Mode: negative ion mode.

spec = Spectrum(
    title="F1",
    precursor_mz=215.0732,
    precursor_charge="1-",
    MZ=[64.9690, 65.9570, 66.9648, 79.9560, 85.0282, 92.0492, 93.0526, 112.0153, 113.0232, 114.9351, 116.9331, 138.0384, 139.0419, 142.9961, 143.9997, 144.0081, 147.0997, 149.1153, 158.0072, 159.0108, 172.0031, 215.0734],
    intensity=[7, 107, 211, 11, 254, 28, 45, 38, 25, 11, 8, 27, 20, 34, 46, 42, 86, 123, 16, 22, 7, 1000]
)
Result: Low-mass fragments fit 113.0232 C5H5O3-, 85.0282 C4H5O2-. Eluted at 3.3 min. CE 35.

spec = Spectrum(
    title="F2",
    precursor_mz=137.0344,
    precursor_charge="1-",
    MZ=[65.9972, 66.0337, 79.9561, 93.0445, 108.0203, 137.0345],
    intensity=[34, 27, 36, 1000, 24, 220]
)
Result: Neutral losses: CO2 to 93.0445. Low-mass fragments fit 93.0445 C5H5N2-. Eluted at 3.3 min. CE 35.

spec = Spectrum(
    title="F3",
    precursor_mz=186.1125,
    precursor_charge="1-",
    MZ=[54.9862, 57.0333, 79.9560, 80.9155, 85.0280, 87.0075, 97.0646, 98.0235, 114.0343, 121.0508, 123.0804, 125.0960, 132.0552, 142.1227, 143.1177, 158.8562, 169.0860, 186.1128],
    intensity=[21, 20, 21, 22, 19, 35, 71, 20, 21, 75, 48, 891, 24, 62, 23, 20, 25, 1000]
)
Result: [M-H]- of C9H17NO3; best candidate, uncertain: 9-amino-9-oxononanoic acid, NC(=O)CCCCCCCC(=O)O. Eluted at 3.3 min. CE 35.
Peak assignments: 97.0646: C6H9O- loss of C3H7NO2; 123.0804: C8H11O- loss of CH5NO2; 125.0960: C8H13O- loss of CH3NO2; 142.1227: C8H16NO- loss of CO2; 186.1128: C9H16NO3- (precursor)
Chance of each structure for C9H17NO3 [M-H]-: 9-amino-9-oxononanoic acid, NC(=O)CCCCCCCC(=O)O: 0.51; 8-amino-2-methyl-8-oxooctanoic acid, CC(CCCCCC(N)=O)C(=O)O: 0.04; not listed: 0.45

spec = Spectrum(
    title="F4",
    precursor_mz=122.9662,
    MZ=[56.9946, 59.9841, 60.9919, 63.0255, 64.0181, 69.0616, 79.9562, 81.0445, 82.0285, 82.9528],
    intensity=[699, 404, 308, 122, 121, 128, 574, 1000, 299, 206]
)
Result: No annotation. Eluted at 3.4 min. CE 35.

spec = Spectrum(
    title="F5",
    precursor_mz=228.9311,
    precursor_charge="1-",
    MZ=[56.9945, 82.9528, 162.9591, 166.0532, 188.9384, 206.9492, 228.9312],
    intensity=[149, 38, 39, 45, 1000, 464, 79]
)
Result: Reads as inorganic or metal-containing ion. Eluted at 3.4 min. CE 35.

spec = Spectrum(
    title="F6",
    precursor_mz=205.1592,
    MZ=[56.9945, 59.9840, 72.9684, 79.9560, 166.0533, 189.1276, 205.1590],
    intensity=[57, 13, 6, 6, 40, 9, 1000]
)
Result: Tentative composition C14H21O-. Possibly formed in the source. Eluted at 3.4 min. CE 35.

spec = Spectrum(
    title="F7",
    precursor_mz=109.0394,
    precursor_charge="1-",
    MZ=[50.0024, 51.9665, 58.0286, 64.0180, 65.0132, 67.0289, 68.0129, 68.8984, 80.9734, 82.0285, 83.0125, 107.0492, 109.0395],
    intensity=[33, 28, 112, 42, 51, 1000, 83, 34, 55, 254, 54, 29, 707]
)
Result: Neutral losses: HCN to 82.0285, C2H2O to 67.0289. Low-mass fragments fit 82.0285 C4H4NO-. Eluted at 3.4 min. CE 35.

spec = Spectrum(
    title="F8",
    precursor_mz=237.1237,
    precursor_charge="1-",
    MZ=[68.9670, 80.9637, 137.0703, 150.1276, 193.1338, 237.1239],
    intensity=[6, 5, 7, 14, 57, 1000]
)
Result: Low-mass fragments fit 150.1276 C10H16N-, 137.0703 C7H9N2O-. Eluted at 3.4 min. CE 35.

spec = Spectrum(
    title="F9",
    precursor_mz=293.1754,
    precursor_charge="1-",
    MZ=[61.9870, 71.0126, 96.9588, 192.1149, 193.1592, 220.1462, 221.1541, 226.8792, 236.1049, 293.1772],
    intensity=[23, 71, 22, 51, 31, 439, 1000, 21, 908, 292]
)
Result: Ion formula C17H25O4-; adduct and structure open. A better scan would help confirm this. Eluted at 3.4 min. CE 35.

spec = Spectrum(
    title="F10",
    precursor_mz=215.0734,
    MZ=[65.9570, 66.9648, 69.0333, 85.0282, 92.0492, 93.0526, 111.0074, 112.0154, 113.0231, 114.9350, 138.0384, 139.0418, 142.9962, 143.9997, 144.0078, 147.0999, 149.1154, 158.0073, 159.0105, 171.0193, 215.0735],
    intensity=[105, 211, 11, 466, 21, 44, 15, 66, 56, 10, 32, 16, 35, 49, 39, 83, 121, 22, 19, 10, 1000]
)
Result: Low-mass fragments fit 113.0231 C5H5O3-, 85.0282 C4H5O2-. Eluted at 3.5 min. CE 35.

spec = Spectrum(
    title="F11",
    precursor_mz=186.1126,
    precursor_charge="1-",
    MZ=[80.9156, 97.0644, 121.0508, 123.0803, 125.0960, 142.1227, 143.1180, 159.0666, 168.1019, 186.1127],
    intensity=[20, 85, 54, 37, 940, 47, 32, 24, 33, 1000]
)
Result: [M-H]- of C9H17NO3; best candidate, uncertain: 9-amino-9-oxononanoic acid, NC(=O)CCCCCCCC(=O)O. Eluted at 3.5 min. CE 35.
Peak assignments: 97.0644: C6H9O- loss of C3H7NO2; 125.0960: C8H13O- loss of CH3NO2; 142.1227: C8H16NO- loss of CO2; 186.1127: C9H16NO3- (precursor)
Chance of each structure for C9H17NO3 [M-H]-: 9-amino-9-oxononanoic acid, NC(=O)CCCCCCCC(=O)O: 0.51; 8-amino-2-methyl-8-oxooctanoic acid, CC(CCCCCC(N)=O)C(=O)O: 0.04; not listed: 0.45

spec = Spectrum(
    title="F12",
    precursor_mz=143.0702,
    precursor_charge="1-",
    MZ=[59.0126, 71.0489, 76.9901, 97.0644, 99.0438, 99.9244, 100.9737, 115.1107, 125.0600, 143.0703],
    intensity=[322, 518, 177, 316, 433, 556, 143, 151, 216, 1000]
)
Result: Tentative composition C7H11O3-. Eluted at 3.5 min. CE 35.
Peak assignments: 59.0126: C2H3O2- loss of C5H8O; 71.0489: C4H7O- loss of C3H4O2; 97.0644: C6H9O- loss of CH2O2; 99.0438: C5H7O2- loss of C2H4O; 125.0600: C7H9O2- loss of H2O; 143.0703: C7H11O3- (precursor)

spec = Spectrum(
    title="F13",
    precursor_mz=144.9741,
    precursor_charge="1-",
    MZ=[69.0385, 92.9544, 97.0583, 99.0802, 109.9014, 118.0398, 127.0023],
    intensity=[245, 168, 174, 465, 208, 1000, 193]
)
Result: Not annotated. Eluted at 3.5 min. CE 35.

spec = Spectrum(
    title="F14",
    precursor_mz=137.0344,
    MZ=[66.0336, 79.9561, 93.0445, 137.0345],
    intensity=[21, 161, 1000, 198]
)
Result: Neutral losses: CO2 to 93.0445. Low-mass fragments fit 93.0445 C5H5N2-. Eluted at 3.5 min. CE 35.

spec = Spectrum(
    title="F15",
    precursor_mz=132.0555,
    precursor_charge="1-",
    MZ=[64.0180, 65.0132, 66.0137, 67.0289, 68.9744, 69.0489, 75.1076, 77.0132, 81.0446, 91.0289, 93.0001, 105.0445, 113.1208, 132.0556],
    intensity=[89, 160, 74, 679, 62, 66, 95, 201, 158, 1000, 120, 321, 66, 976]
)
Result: Neutral losses: HCN to 105.0445. Low-mass fragments fit 105.0445 C6H5N2-, 91.0289 C5H3N2-. Eluted at 3.6 min. CE 35.

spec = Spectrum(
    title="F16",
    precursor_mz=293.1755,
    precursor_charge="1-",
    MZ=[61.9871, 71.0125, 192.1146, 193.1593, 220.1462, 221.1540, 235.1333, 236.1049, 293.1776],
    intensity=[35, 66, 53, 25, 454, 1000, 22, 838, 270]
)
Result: Ion formula C17H25O4-; adduct and structure open. A better scan would help confirm this. Eluted at 3.6 min. CE 35.

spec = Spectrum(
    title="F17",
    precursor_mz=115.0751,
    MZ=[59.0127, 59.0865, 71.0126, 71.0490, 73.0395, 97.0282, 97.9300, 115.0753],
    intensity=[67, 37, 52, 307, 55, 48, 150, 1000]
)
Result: Neutral losses: C4H8 to 59.0127. Low-mass fragments fit 73.0395 C2H5N2O-, 71.0490 C4H7O-, 71.0126 C3H3O2-. Eluted at 3.8 min. CE 35.

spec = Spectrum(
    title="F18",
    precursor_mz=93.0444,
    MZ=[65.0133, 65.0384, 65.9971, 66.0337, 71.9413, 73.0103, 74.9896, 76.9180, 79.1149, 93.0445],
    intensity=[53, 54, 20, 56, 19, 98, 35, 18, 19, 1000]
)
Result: Neutral losses: HCN to 66.0337, C2H4 to 65.0133. Eluted at 3.8 min. CE 35.

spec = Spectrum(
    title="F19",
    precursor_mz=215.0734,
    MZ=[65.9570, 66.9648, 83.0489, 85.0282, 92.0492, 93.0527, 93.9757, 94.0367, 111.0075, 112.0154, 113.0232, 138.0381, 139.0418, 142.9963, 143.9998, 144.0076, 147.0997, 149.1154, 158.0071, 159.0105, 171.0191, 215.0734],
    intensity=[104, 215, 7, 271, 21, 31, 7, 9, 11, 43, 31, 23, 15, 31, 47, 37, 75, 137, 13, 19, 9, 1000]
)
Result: Low-mass fragments fit 113.0232 C5H5O3-, 85.0282 C4H5O2-. Eluted at 3.8 min. CE 35.

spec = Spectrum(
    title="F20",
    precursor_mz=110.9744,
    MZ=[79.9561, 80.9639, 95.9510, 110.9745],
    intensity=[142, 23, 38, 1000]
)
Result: Reads as inorganic or metal-containing ion. Eluted at 3.9 min. CE 35.

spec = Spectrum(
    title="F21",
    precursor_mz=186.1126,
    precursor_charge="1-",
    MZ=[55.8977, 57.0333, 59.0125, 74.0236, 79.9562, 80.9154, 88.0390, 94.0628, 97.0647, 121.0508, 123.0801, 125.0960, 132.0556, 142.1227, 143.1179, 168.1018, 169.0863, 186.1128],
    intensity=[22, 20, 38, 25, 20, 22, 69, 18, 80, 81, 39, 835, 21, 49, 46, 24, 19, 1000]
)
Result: [M-H]- of C9H17NO3; best candidate, uncertain: 9-amino-9-oxononanoic acid, NC(=O)CCCCCCCC(=O)O. Eluted at 3.9 min. CE 35.
Peak assignments: 59.0125: C2H3O2-; 88.0390: C3H6NO2- loss of C6H10O; 97.0647: C6H9O- loss of C3H7NO2; 123.0801: C8H11O- loss of CH5NO2; 125.0960: C8H13O- loss of CH3NO2; 142.1227: C8H16NO- loss of CO2; 186.1128: C9H16NO3- (precursor)
Chance of each structure for C9H17NO3 [M-H]-: 9-amino-9-oxononanoic acid, NC(=O)CCCCCCCC(=O)O: 0.50; 8-amino-2-methyl-8-oxooctanoic acid, CC(CCCCCC(N)=O)C(=O)O: 0.04; not listed: 0.46

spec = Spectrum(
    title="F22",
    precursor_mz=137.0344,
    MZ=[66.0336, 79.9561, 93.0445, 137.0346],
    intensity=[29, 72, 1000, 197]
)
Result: Neutral losses: CO2 to 93.0445. Low-mass fragments fit 93.0445 C5H5N2-. Eluted at 3.9 min. CE 35.

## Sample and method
MS platform: Q Exactive
Study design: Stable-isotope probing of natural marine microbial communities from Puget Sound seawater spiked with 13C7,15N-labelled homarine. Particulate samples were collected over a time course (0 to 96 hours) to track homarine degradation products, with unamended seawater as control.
Setting: Puget Sound seawater, 8 m depth, summer
Dose: 90 nM
Latitude and longitude as deposited: 48.15 N, 123.01 W
Material: marine particulate matter on filter
Method: HILIC negative mode DDA
Treatment: 13C7,15N-labelled homarine
Time: 48 hours
Title: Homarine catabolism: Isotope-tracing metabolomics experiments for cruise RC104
